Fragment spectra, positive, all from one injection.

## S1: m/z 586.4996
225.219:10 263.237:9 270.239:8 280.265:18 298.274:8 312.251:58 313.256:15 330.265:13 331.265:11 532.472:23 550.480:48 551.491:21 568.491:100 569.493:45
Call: Neutral losses: H2O to 568.491, 2 H2O to 550.480. Assigned ions: 568.491 C34H66NO5+, 312.251 C18H34NO3+. Tentatively the lipid Cer 34:1;O5 (C34H67NO6, [M+H]+). Retention time: 472 s.

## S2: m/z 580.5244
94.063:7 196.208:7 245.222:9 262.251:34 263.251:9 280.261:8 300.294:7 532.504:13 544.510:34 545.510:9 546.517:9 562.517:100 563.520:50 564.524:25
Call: Tentatively the lipid Cer 36:2;O3 (C36H69NO4, [M+H]+). Retention time: 477 s.

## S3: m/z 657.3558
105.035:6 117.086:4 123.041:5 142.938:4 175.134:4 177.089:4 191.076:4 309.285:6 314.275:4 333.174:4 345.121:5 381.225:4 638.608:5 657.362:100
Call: Best ion formula, uncertain: C35H54NaO10+. This ion alone may not settle the call. Retention time: 480 s.

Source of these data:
Sample origin: Homo sapiens
Acquired on: maXis
Study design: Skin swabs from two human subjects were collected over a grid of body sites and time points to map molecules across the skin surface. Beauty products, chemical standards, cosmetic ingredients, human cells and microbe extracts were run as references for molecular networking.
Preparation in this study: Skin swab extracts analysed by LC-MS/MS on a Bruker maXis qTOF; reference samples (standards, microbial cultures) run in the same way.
Material: skin swab
Study: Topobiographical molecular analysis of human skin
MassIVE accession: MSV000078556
